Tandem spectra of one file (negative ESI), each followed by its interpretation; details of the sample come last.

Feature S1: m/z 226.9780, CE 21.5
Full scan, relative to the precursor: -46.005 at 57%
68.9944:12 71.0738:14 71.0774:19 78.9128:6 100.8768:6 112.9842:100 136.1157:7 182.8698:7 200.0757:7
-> Likely inorganic or metal-containing ion. A better scan would help confirm this. Estimated probability 0.78. Observed at 273 s.

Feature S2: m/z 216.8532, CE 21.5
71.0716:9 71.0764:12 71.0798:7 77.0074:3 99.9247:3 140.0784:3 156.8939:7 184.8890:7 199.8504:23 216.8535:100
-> Likely inorganic or metal-containing ion. A better scan would help confirm this. Estimated probability 0.78. Observed at 275 s.

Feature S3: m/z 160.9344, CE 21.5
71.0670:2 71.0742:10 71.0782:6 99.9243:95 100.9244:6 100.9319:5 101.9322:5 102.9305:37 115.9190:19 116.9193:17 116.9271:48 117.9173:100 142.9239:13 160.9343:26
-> Likely inorganic or metal-containing ion. Estimated probability 0.80. The spectrum may be mixed. Observed at 274 s.

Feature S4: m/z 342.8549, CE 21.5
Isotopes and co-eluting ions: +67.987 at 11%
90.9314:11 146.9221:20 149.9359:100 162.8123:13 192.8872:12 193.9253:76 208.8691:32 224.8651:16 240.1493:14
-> Likely inorganic or metal-containing ion. Estimated probability 0.80. Observed at 272 s.

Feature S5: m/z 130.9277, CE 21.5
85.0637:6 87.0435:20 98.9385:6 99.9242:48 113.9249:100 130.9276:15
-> Likely inorganic or metal-containing ion. Estimated probability 0.80. Observed at 273 s.

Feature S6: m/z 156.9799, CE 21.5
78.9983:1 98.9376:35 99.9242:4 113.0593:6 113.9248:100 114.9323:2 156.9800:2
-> Likely inorganic or metal-containing ion. Estimated probability 0.80. Observed at 276 s.

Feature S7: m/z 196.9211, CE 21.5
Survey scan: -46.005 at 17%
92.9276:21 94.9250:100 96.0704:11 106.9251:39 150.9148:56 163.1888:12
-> Likely inorganic or metal-containing ion. A better scan would help confirm this. Estimated probability 0.78. Observed at 272 s.

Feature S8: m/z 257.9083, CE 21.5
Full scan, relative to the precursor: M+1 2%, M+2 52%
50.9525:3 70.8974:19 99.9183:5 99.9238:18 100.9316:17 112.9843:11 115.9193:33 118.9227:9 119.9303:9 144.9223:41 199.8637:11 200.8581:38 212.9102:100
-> Likely inorganic or metal-containing ion. Estimated probability 0.80. Observed at 272 s.

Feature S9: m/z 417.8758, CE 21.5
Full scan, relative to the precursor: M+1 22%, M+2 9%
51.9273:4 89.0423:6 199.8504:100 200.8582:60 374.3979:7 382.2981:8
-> Likely inorganic or metal-containing ion. Estimated probability 0.65. Observed at 274 s.

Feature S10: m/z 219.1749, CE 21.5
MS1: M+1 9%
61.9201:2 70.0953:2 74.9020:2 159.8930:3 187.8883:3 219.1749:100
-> Likely inorganic or metal-containing ion. A better scan would help confirm this. Estimated probability 0.78. Observed at 274 s.

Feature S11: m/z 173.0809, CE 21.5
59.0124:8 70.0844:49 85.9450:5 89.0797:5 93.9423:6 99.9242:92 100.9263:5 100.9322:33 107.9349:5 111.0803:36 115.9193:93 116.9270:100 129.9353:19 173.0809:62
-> Likely inorganic or metal-containing ion. Estimated probability 0.80. Observed at 276 s.

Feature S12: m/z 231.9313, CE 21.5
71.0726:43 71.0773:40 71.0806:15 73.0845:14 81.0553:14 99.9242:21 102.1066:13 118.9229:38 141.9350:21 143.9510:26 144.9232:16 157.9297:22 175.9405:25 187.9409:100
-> Likely inorganic or metal-containing ion. Estimated probability 0.80. Observed at 276 s.

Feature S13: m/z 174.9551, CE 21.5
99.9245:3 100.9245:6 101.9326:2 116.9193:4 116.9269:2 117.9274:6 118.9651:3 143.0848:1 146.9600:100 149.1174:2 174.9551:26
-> Likely inorganic or metal-containing ion. Estimated probability 0.80. Observed at 275 s.

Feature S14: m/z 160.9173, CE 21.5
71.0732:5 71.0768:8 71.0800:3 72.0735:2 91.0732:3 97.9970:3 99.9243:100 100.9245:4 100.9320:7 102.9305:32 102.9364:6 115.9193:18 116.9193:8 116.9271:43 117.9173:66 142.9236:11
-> Likely inorganic or metal-containing ion. Estimated probability 0.80. The spectrum may be mixed. Observed at 272 s.

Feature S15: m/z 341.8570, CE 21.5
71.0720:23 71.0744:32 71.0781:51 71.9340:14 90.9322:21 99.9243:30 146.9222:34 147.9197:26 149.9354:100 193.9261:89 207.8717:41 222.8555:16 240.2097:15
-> Likely inorganic or metal-containing ion. Estimated probability 0.80. Observed at 273 s.

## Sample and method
Source: Solanum lycopersicum
Mass spectrometer: Thermo Q Exactive Plus Orbitrap
Strain: Moneymaker
Treatment: control (no waterlogging)
Extract: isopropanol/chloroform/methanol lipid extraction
Material: roots
Method: C30 reversed phase, negative mode
Sample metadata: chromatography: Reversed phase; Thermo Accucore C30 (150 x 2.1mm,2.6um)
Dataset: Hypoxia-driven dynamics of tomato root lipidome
